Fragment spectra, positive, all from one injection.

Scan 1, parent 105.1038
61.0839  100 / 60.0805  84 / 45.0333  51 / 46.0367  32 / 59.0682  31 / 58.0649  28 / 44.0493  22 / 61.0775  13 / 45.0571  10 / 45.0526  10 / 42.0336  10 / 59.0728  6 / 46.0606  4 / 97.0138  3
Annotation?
By mass alone: 60.0805 C3H10N+, 58.0649 C3H8N+, 45.0333 C2H5O+, 44.0493 C2H6N+. The spectrum may be mixed. It comes off at 349 s. Collision energy 35.

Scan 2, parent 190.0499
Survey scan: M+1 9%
162.0547  100 "C9H8NO2+" / 116.0492  29 "C8H6N+" / 190.0497  22 "precursor" / 89.0382  17 "C7H5+" / 144.0441  2 / 182.8928  2 / 176.9373  2 / 50.9241  2
Identity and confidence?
Likely Kynurenic acid, O=C(O)c1cc(=O)c2ccccc2[nH]1 (C10H7NO3, [M+H]+). (p = 0.81). It comes off at 349 s. Collision energy 35.
Chance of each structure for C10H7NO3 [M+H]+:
- 81% Kynurenic acid, O=C(O)c1cc(=O)c2ccccc2[nH]1
- 3% 8-hydroxy-2-quinolinecarboxylic acid, O=C(O)c1ccc2cccc(O)c2n1
- 16% none of these

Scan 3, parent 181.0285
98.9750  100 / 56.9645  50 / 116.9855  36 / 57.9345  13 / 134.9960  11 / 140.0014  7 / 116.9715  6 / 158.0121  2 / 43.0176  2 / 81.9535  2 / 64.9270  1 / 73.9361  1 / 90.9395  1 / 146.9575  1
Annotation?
Reads as inorganic or metal-containing ion. (p = 0.80). It comes off at 349 s. Collision energy 35.

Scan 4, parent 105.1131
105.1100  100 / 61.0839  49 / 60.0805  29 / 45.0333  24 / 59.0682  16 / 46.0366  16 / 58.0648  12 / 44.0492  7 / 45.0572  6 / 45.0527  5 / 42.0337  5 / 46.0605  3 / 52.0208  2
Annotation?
By mass alone: 60.0805 C3H10N+, 58.0648 C3H8N+, 44.0492 C2H6N+. The spectrum may be mixed. It comes off at 350 s. Collision energy 35.

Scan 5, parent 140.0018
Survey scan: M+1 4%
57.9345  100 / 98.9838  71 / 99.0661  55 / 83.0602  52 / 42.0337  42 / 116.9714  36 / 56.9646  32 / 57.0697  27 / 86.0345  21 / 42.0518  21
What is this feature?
Reads as inorganic or metal-containing ion. This scan alone may not settle the call. (p = 0.78). It comes off at 350 s. Collision energy 35.

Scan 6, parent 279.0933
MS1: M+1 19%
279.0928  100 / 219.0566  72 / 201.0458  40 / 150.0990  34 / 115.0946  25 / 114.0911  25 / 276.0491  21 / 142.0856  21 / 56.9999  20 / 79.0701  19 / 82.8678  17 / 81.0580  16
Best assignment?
Ion formula probably C18H16OP+. Much of the strong signal is not assigned to this ion. It comes off at 350 s. Collision energy 35.

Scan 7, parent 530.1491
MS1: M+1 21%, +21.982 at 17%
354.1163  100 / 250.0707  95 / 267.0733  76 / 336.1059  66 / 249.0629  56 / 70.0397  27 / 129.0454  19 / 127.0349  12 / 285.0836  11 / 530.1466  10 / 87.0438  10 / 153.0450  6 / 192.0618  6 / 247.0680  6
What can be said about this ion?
Losses from the precursor: C6H8O6 to 354.1163. By mass alone: 87.0438 C4H7O2+, 70.0397 C2H4N3+. It comes off at 350 s. Collision energy 35.

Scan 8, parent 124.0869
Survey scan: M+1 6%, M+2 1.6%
42.0336  100 "C2H4N+" / 124.0865  43 "precursor" / 83.0600  11 "C4H7N2+" / 107.0600  2 / 80.0493  1
Annotation?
Likely formula C6H9N3 ([M+H]+, ion C6H10N3+). (p = 0.84). It comes off at 352 s. Collision energy 35.
Chance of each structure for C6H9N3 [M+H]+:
- 24% 2,4,6-trimethyl-1,3,5-triazine, Cc1nc(C)nc(C)n1
- 76% none of these

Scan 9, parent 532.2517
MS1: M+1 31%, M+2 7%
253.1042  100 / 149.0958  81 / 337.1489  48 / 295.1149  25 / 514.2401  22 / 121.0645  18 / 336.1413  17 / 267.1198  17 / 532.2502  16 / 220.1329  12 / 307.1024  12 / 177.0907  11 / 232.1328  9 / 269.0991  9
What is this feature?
Losses from the precursor: H2O to 514.2401. Formula candidates: C26H39NNaO9+ 0.84. The first would be C26H39NO9 as [M+Na]+. If C26H39NNaO9+: peaks explained: 514.2401 C26H37NNaO8+, 337.1489 C14H25O9+, 336.1413 C15H23NNaO6+, 295.1149 C13H20NaO6+, 269.0991 C11H18NaO6+, 267.1198 C12H20NaO5+, 253.1042 C11H18NaO5+, 232.1328 C14H18NO2+, 220.1329 C13H18NO2+, 177.0907 C11H13O2+, 149.0958 C10H13O+, 121.0645 C8H9O+. It comes off at 352 s. Collision energy 35.

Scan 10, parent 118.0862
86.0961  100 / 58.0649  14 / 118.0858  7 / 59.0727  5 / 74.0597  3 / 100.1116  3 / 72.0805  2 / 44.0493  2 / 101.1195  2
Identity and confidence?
The ion is C5H12NO2+. The spectrum may be mixed. It comes off at 352 s. Collision energy 35.

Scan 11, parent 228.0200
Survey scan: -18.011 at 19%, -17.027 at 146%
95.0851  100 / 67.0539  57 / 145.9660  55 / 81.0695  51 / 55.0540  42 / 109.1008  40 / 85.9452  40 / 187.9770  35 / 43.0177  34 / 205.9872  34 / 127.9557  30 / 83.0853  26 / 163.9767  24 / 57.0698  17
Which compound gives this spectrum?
Unknown. It comes off at 353 s. Collision energy 35.

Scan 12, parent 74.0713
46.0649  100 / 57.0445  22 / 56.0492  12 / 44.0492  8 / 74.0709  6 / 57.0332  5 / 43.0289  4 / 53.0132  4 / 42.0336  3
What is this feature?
Likely formula C2H7N3 ([M+H]+, ion C2H8N3+). The spectrum may be mixed. It comes off at 353 s. Collision energy 35.

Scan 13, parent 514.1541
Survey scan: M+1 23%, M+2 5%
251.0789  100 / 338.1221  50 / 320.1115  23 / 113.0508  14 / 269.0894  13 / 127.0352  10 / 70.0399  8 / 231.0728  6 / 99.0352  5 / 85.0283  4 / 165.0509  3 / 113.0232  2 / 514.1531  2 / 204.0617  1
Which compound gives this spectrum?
Ion formula probably C21H23F3N5O7+. (p = 0.59). It comes off at 354 s. Collision energy 35.

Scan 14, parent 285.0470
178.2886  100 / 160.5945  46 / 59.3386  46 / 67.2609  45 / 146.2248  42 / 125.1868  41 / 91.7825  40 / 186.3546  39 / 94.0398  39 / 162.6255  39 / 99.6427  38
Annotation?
Ion formula probably C10H13N4O2S2+. This scan alone may not settle the call. Much of the strong signal is not assigned to this ion. It comes off at 359 s. Collision energy 35.

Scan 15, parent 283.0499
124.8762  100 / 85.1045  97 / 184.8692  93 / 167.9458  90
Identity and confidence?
Reads as inorganic or metal-containing ion. (p = 0.65). It comes off at 360 s. Collision energy 35.

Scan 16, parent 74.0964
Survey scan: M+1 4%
74.0961  100 "precursor" / 46.0649  24 "C2H8N+" / 57.0445  17 / 43.0289  4 / 56.0492  4 / 44.0493  2 "C2H6N+" / 62.9609  2 / 42.5348  1 / 49.0751  1 / 56.1986  1 / 50.7814  1 / 70.8148  1 / 46.1735  1 / 49.0663  1
Which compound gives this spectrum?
The ion is C4H12N+. Class: Organonitrogen compounds. Possibly formed in the source. (p = 1.00). It comes off at 361 s. Collision energy 35.

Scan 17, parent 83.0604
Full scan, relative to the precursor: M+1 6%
42.0336  100 "C2H4N+" / 83.0600  5 "precursor" / 56.0492  1
What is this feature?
The ion is C4H7N2+. Possibly formed in the source. (p = 0.99). It comes off at 361 s. Collision energy 35.

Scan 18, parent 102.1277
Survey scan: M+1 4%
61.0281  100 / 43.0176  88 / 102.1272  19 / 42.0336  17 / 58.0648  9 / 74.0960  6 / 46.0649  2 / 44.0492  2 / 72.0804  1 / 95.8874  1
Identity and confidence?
The ion is C6H16N+. Much of the strong signal is not assigned to this ion. It comes off at 362 s. Collision energy 35.

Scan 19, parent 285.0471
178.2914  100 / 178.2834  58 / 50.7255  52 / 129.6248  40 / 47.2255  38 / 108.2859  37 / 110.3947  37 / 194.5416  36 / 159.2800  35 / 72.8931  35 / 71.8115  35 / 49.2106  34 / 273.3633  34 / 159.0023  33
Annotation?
Ion formula probably C10H13N4O2S2+. This scan alone may not settle the call. Much of the strong signal is not assigned to this ion. It comes off at 363 s. Collision energy 35.

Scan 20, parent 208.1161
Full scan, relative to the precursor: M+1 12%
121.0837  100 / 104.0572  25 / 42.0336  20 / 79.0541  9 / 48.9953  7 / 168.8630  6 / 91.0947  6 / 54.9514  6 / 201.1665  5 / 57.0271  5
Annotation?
The ion is C11H15N2O2+. What was isolated is the M+1 isotope of that ion. It comes off at 363 s. Collision energy 35.

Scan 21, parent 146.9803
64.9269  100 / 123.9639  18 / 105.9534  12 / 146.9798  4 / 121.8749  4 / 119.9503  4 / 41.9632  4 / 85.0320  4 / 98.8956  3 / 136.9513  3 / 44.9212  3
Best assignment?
Reads as inorganic or metal-containing ion. (p = 0.80). It comes off at 364 s. Collision energy 35.

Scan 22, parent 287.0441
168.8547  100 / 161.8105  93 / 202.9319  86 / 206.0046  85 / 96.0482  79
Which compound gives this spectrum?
Reads as inorganic or metal-containing ion. (p = 0.65). It comes off at 365 s. Collision energy 35.

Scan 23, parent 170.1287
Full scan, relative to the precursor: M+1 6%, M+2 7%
111.0913  100 "C6H11N2+" / 70.0648  96 "C4H8N+" / 68.0492  73 "C4H6N+" / 59.0601  18 "C2H7N2+" / 42.0336  16 "C2H4N+" / 84.0441  6 "C4H6NO+" / 44.0493  6 "C2H6N+" / 161.0732  4 / 64.9088  4 / 136.9807  4
What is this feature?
Likely formula C8H15N3O ([M+H]+, ion C8H16N3O+). (p = 0.84). It comes off at 367 s. Collision energy 35.

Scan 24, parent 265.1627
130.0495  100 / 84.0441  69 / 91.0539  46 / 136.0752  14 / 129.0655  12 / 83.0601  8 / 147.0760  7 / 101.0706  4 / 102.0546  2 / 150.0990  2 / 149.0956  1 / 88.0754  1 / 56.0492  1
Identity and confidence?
Ion formula probably C15H22NO3+. What was isolated is the M+1 isotope of that ion. (p = 0.76) The spectrum may be mixed. It comes off at 367 s. Collision energy 35.

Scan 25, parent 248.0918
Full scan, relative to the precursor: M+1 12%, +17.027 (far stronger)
84.0440  100 "C4H6NO+" / 130.0494  65 "C5H8NO3+" / 91.0539  48 "C7H7+" / 124.0866  23 / 125.0898  18 / 102.0546  15 "C4H8NO2+" / 149.0956  5 "C10H13O+" / 136.0752  4 "C8H10NO+" / 85.0474  3 / 92.0574  3 / 125.0841  3 / 137.0791  3 / 121.0644  2 / 49.0745  2
Annotation?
[M+H-H2O]+ of C13H15NO5; a weak lead is N-Phenylacetylglutamic acid, O=C(O)CCC(NC(=O)Cc1ccccc1)C(=O)O or something close to it. Class: Carboxylic acids and derivatives. (p = 0.60). It comes off at 368 s. Collision energy 35.
Chance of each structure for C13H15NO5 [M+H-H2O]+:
- 43% N-Phenylacetylglutamic acid, O=C(O)CCC(NC(=O)Cc1ccccc1)C(=O)O
- 57% none of these

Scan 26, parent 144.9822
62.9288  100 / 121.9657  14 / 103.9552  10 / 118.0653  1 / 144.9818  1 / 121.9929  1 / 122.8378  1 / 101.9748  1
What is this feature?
Reads as inorganic or metal-containing ion. (p = 0.80). It comes off at 369 s. Collision energy 35.

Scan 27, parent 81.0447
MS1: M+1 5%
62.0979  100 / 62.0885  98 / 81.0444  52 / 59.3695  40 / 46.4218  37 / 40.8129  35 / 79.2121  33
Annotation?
The ion is C4H5N2+. This scan alone may not settle the call. Much of the strong signal is not assigned to this ion. It comes off at 369 s. Collision energy 35.

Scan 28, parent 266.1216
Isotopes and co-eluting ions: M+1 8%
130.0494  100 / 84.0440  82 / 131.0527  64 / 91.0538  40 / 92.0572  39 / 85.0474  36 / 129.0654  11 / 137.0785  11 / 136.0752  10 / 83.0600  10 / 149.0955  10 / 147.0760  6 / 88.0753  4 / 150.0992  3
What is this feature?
Likely Phenylacetylglutamine, NC(=O)CCC(NC(=O)Cc1ccccc1)C(=O)O (C13H16N2O4, [M+H]+). Class: Carboxylic acids and derivatives. What was isolated is the M+1 isotope of that ion. (p = 0.73). It comes off at 372 s. Collision energy 35.

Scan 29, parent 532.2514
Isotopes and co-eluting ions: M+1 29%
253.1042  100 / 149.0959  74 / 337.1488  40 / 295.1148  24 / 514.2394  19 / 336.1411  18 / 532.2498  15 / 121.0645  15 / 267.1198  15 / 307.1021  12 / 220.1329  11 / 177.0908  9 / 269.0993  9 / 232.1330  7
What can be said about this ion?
Losses from the precursor: H2O to 514.2394. Formula candidates: C26H39NNaO9+ 0.83. The first would be C26H39NO9 as [M+Na]+. If C26H39NNaO9+: main product ions: 514.2394 C26H37NNaO8+, 337.1488 C14H25O9+, 336.1411 C15H23NNaO6+, 307.1021 C12H19O9+, 295.1148 C13H20NaO6+, 269.0993 C11H18NaO6+, 267.1198 C12H20NaO5+, 253.1042 C11H18NaO5+, 232.1330 C14H18NO2+, 220.1329 C13H18NO2+, 177.0908 C11H13O2+, 149.0959 C10H13O+, 121.0645 C8H9O+. It comes off at 374 s. Collision energy 35.

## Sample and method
Sample origin: Homo sapiens
Mass spectrometer: Thermo Orbitrap Fusion Lumos Tribrid
Clinical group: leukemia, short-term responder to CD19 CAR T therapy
Method: HILIC positive
Treatment: CD19 CAR T cell therapy
Material: bone marrow serum
Time: day 28 after CAR T infusion
Sample: sample source: Bone marrow serum
Project: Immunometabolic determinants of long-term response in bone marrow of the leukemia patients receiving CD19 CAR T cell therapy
